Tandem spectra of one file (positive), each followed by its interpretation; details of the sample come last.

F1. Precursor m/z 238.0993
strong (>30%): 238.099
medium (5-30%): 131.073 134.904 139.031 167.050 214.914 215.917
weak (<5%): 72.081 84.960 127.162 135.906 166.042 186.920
Best ion formula, uncertain: C13H17ClNO+. Eluted at 3.8 min.

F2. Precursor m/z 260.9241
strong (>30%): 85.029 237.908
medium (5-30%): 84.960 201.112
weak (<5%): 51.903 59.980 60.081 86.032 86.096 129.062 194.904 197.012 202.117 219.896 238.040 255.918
Likely inorganic or metal-containing ion. This scan alone may not settle the call. Confidence 0.78. Eluted at 3.8 min.

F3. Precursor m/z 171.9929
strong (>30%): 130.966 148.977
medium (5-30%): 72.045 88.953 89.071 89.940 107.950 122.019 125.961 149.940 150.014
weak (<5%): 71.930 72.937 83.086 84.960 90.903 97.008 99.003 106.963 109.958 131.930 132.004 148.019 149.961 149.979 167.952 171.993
Likely inorganic or metal-containing ion. Confidence 0.80. Eluted at 3.8 min.

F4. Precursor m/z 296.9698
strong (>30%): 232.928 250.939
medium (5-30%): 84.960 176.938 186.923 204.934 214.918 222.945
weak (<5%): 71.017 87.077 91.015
Likely inorganic or metal-containing ion. Confidence 0.80. Eluted at 3.8 min.

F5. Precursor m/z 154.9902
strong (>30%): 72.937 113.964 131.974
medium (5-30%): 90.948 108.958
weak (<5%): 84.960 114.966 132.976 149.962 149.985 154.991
Likely inorganic or metal-containing ion. Confidence 0.80. Eluted at 3.8 min.

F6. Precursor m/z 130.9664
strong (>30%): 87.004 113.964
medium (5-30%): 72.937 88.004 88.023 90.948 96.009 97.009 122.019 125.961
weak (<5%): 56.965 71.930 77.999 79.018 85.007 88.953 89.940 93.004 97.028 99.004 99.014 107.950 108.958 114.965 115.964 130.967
Likely iron adduct ion: FeC2H5NO2+. This scan alone may not settle the call. Confidence 0.95. Eluted at 3.8 min.

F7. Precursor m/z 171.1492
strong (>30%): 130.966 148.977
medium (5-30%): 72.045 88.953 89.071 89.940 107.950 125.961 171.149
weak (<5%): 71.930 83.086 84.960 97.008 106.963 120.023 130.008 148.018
Best ion formula, uncertain: C9H19N2O+. Some main peaks are unassigned, so the spectrum may be mixed. Eluted at 3.9 min.

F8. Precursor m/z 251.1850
strong (>30%): 59.050 [C3H7O+]
medium (5-30%): 57.034 [C3H5O+] 117.091 [C6H13O2+] 229.031 241.023
weak (<5%): 59.972 84.960 191.069 204.060 210.950 232.928
[M+H]+ of C12H26O5; best candidate, uncertain: Tetrapropylene glycol, CC(O)COC(C)COC(C)COC(C)CO. Likely class: Organooxygen compounds. Confidence 0.51. Eluted at 3.9 min.
Chance of each structure for C12H26O5 [M+H]+: Tetrapropylene glycol, CC(O)COC(C)COC(C)COC(C)CO, p=0.51 | CC(O)COCC(C)OC(C)COCC(C)O, p=0.07 | 1-[2-[2-(2-hydroxypropoxy)propoxy]propoxy]propan-2-ol, CC(O)COCC(C)OCC(C)OCC(C)O, p=0.06 | 3-[3-[3-(3-hydroxypropoxy)propoxy]propoxy]propan-1-ol, OCCCOCCCOCCCOCCCO, p=0.04 | other, p=0.32

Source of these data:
Sample origin: Homo sapiens
Acquired on: Q Exactive
Sample metadata: material: serum (NIST SRM 1950); extract: 80% ethanol; dose: dilution factor 5; method: Kinetex 1.7 um C18
Title: NIST Standard Reference Material Human Serum - Column Comparability
